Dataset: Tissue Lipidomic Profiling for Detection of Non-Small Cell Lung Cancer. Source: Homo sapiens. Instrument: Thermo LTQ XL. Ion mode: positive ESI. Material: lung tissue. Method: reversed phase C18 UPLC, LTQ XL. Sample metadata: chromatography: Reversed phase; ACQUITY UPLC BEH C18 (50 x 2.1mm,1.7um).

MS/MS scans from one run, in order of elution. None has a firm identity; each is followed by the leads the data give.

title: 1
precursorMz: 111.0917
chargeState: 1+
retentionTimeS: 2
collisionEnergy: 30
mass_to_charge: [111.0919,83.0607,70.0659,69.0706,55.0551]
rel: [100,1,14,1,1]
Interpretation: Ion formula probably C6H11N2+. May be an in-source fragment.
Peak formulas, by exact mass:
  55.0551 C4H7+
  69.0706 C5H9+
  70.0659 C4H8N+
  111.0919 C6H11N2+ (precursor)

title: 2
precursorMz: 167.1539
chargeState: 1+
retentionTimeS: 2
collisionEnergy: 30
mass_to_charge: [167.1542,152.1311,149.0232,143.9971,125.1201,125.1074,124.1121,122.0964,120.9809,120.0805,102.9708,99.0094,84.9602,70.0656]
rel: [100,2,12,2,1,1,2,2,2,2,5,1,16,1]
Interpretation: Ion formula probably C10H19N2+. This spectrum alone may not be enough to confirm it.

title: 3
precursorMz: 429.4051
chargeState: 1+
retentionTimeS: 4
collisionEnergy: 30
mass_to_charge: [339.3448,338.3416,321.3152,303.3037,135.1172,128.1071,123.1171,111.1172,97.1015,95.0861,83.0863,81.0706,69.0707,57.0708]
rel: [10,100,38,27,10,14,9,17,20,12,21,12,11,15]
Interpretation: Mass differences fit C3H9NO2 to 338.3416. Formula candidates: C25H53N2O3+ (73% of fragment height). If right, neutral C25H52N2O3, [M+H]+. If C25H53N2O3+: fragment formulas: 338.3416 C22H44NO+, 321.3152 C22H41O+, 303.3037 C22H39+, 135.1172 C10H15+, 128.1071 C7H14NO+, 123.1171 C9H15+, 111.1172 C8H15+, 97.1015 C7H13+, 95.0861 C7H11+, 83.0863 C6H11+, 81.0706 C6H9+, 69.0707 C5H9+, 57.0708 C4H9+.

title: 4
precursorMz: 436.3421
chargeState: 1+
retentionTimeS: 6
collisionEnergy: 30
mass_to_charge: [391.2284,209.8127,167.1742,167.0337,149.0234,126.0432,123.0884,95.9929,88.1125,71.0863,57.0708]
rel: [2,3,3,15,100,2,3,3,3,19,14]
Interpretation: Ion formula probably C26H46NO4+. This spectrum alone may not be enough to confirm it.
Peak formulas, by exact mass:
  57.0708 C4H9+
  71.0863 C5H11+
  149.0234 C8H5O3+
  167.0337 C8H7O4+

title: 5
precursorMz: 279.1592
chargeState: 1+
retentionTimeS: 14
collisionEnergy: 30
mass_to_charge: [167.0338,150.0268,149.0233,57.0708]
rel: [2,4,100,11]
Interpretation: Ion C16H23O4+, likely [M+H]+ of C16H22O4; structure open. Class: Benzene and substituted derivatives.
Peak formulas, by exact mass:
  57.0708 C4H9+
  149.0233 C8H5O3+
Candidates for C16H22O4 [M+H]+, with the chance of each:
  Dibutyl phthalate, CCCCOC(=O)c1ccccc1C(=O)OCCCC, p=30%
  Diisobutyl phthalate, CC(C)COC(=O)c1ccccc1C(=O)OCC(C)C, p=11%
  none of these, p=59%

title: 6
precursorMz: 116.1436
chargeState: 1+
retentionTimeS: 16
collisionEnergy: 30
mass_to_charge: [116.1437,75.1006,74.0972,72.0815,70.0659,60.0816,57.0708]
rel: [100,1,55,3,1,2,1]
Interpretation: Ion C7H18N+, likely [M+H]+ of C7H17N; structure open. Class: Organonitrogen compounds. This scan alone may not settle the call.
Peak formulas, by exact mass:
  60.0816 C3H10N+
  72.0815 C4H10N+
  74.0972 C4H12N+
  116.1437 C7H18N+ (precursor)

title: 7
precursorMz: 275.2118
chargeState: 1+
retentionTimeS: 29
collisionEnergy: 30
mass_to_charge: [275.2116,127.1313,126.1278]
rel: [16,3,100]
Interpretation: Likely Ropivacaine, CCCN1CCCCC1C(=O)Nc1c(C)cccc1C (C17H26N2O, [M+H]+). Class: Carboxylic acids and derivatives.
Peak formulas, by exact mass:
  126.1278 C8H16N+
  275.2116 C17H27N2O+ (precursor)
Candidates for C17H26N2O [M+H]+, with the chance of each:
  Ropivacaine, CCCN1CCCCC1C(=O)Nc1c(C)cccc1C, p=78%
  none of these, p=22%

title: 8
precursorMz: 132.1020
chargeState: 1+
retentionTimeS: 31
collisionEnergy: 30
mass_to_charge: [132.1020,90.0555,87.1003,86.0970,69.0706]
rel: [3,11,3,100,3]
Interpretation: Tentatively Leucine, CC(C)CC(N)C(=O)O or a related isomer (C6H13NO2, [M+H]+). Class: Carboxylic acids and derivatives.
Peak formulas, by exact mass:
  86.0970 C5H12N+
  90.0555 C3H8NO2+
  132.1020 C6H14NO2+ (precursor)
Candidates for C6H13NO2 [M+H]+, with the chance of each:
  Leucine, CC(C)CC(N)C(=O)O, p=55%
  Isoleucine, CCC(C)C(N)C(=O)O, p=6%
  none of these, p=39%

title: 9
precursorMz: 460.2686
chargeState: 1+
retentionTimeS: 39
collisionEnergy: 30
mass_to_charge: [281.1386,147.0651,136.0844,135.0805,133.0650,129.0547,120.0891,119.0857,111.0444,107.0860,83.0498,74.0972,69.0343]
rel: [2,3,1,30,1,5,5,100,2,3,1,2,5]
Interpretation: Formula candidates: C26H38NO6+ (76% of fragment height). If C26H38NO6+: fragments: 135.0805 C9H11O+, 129.0547 C6H9O3+, 119.0857 C9H11+, 69.0343 C4H5O+. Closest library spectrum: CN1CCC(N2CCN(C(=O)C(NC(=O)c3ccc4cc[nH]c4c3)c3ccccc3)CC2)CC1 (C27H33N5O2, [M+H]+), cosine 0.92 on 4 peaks; too weak to name it.

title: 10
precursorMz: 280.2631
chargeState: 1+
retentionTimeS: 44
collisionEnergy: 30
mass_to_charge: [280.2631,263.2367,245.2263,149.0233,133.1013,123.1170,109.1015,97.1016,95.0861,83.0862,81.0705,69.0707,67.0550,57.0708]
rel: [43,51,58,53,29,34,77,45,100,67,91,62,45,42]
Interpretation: The ion is C18H34NO+. Class: Fatty Acyls.
Peak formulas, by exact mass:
  67.0550 C5H7+
  69.0707 C5H9+
  81.0705 C6H9+
  83.0862 C6H11+
  95.0861 C7H11+
  97.1016 C7H13+
  109.1015 C8H13+
  123.1170 C9H15+
  133.1013 C10H13+
  245.2263 C18H29+
  263.2367 C18H31O+
  280.2631 C18H34NO+ (precursor)

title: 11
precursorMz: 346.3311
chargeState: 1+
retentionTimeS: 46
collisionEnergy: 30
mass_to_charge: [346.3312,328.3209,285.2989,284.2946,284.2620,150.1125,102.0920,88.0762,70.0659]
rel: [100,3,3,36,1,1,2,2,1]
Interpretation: Tentatively 2-[2-(2-hydroxyethoxy)ethyl-tetradecylamino]ethanol, CCCCCCCCCCCCCCN(CCO)CCOCCO or a related isomer (C20H43NO3, [M+H]+). Class: Organonitrogen compounds.
Peak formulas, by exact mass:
  88.0762 C4H10NO+
  102.0920 C5H12NO+
  284.2946 C18H38NO+
  328.3209 C20H42NO2+
  346.3312 C20H44NO3+ (precursor)
Candidates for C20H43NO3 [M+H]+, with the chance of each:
  2-[2-(2-hydroxyethoxy)ethyl-tetradecylamino]ethanol, CCCCCCCCCCCCCCN(CCO)CCOCCO, p=65%
  none of these, p=35%

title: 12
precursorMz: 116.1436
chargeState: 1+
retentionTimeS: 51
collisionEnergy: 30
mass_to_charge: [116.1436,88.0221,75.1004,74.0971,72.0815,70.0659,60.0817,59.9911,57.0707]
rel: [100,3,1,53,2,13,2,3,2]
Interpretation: Ion C7H18N+, likely [M+H]+ of C7H17N; structure open. Class: Organonitrogen compounds.
Peak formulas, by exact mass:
  60.0817 C3H10N+
  72.0815 C4H10N+
  74.0971 C4H12N+
  116.1436 C7H18N+ (precursor)

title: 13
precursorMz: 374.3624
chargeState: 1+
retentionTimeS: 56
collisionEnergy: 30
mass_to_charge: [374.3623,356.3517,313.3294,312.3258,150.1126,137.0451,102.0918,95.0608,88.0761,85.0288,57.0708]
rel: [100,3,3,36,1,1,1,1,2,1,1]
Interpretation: [M+H]+ of C22H47NO3; probably 2-[hexadecyl-[2-(2-hydroxyethoxy)ethyl]amino]ethanol, CCCCCCCCCCCCCCCCN(CCO)CCOCCO or a near isomer. Class: Organonitrogen compounds.
Peak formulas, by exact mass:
  88.0761 C4H10NO+
  312.3258 C20H42NO+
  356.3517 C22H46NO2+
  374.3623 C22H48NO3+ (precursor)
Candidates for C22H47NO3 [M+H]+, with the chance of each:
  2-[hexadecyl-[2-(2-hydroxyethoxy)ethyl]amino]ethanol, CCCCCCCCCCCCCCCCN(CCO)CCOCCO, p=71%
  none of these, p=29%

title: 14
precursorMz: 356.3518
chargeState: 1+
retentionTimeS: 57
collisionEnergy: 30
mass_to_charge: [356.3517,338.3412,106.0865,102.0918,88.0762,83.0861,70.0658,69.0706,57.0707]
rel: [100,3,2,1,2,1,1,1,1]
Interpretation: [M+H]+ of C22H45NO2; probably n-oleyldiethanolamine, CCCCCCCCC=CCCCCCCCCN(CCO)CCO or a near isomer.
Peak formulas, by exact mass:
  57.0707 C4H9+
  69.0706 C5H9+
  70.0658 C4H8N+
  83.0861 C6H11+
  88.0762 C4H10NO+
  102.0918 C5H12NO+
  106.0865 C4H12NO2+
  338.3412 C22H44NO+
  356.3517 C22H46NO2+ (precursor)
Candidates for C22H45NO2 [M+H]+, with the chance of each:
  n-oleyldiethanolamine, CCCCCCCCC=CCCCCCCCCN(CCO)CCO, p=71%
  none of these, p=29%

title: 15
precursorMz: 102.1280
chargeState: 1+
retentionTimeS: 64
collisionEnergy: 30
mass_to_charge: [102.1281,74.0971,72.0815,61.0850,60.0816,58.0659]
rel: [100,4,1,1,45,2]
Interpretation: Ion formula probably C6H16N+. This spectrum alone may not be enough to confirm it.
Peak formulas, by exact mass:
  60.0816 C3H10N+
  74.0971 C4H12N+
  102.1281 C6H16N+ (precursor)

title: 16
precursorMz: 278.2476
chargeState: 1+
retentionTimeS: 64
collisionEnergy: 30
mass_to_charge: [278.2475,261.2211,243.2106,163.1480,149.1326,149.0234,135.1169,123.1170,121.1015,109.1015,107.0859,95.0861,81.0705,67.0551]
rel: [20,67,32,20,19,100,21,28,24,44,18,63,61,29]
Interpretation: Ion formula probably C18H32NO+.
Peak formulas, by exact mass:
  67.0551 C5H7+
  81.0705 C6H9+
  95.0861 C7H11+
  107.0859 C8H11+
  109.1015 C8H13+
  121.1015 C9H13+
  123.1170 C9H15+
  135.1169 C10H15+
  149.1326 C11H17+
  163.1480 C12H19+
  243.2106 C18H27+
  261.2211 C18H29O+
  278.2475 C18H32NO+ (precursor)

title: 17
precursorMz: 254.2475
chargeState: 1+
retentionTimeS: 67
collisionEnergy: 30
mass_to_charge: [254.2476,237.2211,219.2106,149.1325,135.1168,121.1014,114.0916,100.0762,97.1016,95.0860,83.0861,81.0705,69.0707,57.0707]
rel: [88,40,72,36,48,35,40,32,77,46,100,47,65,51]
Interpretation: Ion C16H32NO+, likely [M+H]+ of C16H31NO; structure open. Class: Fatty Acyls.
Peak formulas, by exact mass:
  57.0707 C4H9+
  69.0707 C5H9+
  81.0705 C6H9+
  83.0861 C6H11+
  95.0860 C7H11+
  97.1016 C7H13+
  100.0762 C5H10NO+
  114.0916 C6H12NO+
  121.1014 C9H13+
  135.1168 C10H15+
  219.2106 C16H27+
  237.2211 C16H29O+
  254.2476 C16H32NO+ (precursor)

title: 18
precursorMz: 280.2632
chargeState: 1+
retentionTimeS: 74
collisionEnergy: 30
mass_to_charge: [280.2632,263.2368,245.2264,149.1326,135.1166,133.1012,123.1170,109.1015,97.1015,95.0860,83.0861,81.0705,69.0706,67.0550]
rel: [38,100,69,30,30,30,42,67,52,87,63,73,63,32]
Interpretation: The ion is C18H34NO+. Class: Fatty Acyls.
Peak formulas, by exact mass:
  67.0550 C5H7+
  69.0706 C5H9+
  81.0705 C6H9+
  83.0861 C6H11+
  95.0860 C7H11+
  97.1015 C7H13+
  109.1015 C8H13+
  123.1170 C9H15+
  133.1012 C10H13+
  135.1166 C10H15+
  149.1326 C11H17+
  245.2264 C18H29+
  263.2368 C18H31O+
  280.2632 C18H34NO+ (precursor)

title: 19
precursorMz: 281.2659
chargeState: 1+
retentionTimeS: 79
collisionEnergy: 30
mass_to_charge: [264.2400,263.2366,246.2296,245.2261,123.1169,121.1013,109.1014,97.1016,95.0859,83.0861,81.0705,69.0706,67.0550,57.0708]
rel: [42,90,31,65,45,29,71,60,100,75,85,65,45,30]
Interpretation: A weak lead: FA 18:2 amide, C18H33NO, [M+H]+. What was isolated is the M+1 isotope of that ion.

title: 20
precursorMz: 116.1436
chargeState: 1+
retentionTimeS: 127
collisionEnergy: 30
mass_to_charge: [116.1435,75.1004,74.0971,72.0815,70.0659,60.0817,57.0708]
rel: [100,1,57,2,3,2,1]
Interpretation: Ion C7H18N+, likely [M+H]+ of C7H17N; structure open. Class: Organonitrogen compounds.
Peak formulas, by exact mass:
  74.0971 C4H12N+
  116.1435 C7H18N+ (precursor)
Candidates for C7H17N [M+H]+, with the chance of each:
  Butylisopropylamine, CCCCNC(C)C, p=9%
  methanidyl(dipropyl)azanium, [CH2-][NH+](CCC)CCC, p=3%
  none of these, p=88%

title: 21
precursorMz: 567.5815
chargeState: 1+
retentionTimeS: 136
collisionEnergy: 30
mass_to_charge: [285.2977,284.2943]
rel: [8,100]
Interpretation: Ion formula probably C36H75N2O2+.
Peak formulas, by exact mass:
  284.2943 C18H38NO+

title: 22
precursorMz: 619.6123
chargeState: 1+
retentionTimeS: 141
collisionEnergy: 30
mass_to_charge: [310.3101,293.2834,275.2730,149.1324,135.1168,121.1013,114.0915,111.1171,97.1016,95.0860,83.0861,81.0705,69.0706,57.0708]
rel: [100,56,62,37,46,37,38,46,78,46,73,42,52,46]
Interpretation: Ion formula probably C40H79N2O2+. Class: Fatty Acyls.
Peak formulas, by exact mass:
  57.0708 C4H9+
  69.0706 C5H9+
  81.0705 C6H9+
  83.0861 C6H11+
  95.0860 C7H11+
  97.1016 C7H13+
  111.1171 C8H15+
  114.0915 C6H12NO+
  121.1013 C9H13+
  135.1168 C10H15+
  149.1324 C11H17+
  275.2730 C20H35+
  293.2834 C20H37O+
  310.3101 C20H40NO+

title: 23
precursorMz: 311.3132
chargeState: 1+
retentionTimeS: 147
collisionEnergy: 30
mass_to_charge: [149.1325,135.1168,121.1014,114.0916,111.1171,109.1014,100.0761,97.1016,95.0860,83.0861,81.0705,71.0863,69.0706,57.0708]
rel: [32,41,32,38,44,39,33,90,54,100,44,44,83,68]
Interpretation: By mass alone: 111.1171 C8H15+, 109.1014 C8H13+, 100.0761 C5H10NO+, 97.1016 C7H13+, 95.0860 C7H11+.

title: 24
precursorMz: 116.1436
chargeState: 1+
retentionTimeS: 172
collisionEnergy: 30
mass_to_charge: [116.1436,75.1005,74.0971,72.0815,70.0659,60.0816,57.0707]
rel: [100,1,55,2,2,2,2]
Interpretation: Ion C7H18N+, likely [M+H]+ of C7H17N; structure open.
Peak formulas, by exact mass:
  60.0816 C3H10N+
  74.0971 C4H12N+
  116.1436 C7H18N+ (precursor)
Candidates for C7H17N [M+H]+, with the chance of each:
  Butylisopropylamine, CCCCNC(C)C, p=9%
  methanidyl(dipropyl)azanium, [CH2-][NH+](CCC)CCC, p=3%
  none of these, p=88%

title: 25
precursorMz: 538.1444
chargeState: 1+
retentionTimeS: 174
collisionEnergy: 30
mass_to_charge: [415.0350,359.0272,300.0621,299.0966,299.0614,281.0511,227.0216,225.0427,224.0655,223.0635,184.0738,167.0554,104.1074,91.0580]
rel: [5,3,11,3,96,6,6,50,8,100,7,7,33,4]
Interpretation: Likely siloxane background ion.

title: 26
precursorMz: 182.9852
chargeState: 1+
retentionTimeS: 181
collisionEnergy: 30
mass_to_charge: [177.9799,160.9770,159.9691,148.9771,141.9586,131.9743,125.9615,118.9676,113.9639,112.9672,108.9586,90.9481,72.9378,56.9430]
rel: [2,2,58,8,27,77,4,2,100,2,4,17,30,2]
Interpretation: Likely inorganic or metal-containing ion.

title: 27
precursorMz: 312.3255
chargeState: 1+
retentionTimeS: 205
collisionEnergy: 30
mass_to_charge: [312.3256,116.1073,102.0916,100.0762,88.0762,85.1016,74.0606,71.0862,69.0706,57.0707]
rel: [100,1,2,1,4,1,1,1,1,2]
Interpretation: Tentatively Icosanamide, CCCCCCCCCCCCCCCCCCCC(N)=O or a related isomer (C20H41NO, [M+H]+). Class: Fatty Acyls.
Peak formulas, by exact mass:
  57.0707 C4H9+
  69.0706 C5H9+
  71.0862 C5H11+
  74.0606 C3H8NO+
  85.1016 C6H13+
  88.0762 C4H10NO+
  100.0762 C5H10NO+
  102.0916 C5H12NO+
  116.1073 C6H14NO+
  312.3256 C20H42NO+ (precursor)
Candidates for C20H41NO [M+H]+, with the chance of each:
  Icosanamide, CCCCCCCCCCCCCCCCCCCC(N)=O, p=35%
  none of these, p=65%

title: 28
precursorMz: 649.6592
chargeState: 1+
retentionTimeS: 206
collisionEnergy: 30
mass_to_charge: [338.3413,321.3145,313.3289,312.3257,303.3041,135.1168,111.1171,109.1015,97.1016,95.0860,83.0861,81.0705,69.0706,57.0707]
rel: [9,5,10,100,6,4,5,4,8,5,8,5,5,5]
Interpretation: By mass alone: 111.1171 C8H15+, 97.1016 C7H13+, 83.0861 C6H11+. Formula candidates: C42H85N2O2+ (74% of fragment height).

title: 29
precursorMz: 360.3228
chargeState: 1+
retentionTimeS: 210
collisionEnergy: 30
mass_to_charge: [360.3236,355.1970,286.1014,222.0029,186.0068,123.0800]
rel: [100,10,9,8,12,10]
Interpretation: The ion is C22H43NNaO+. This ion alone may not settle the call.
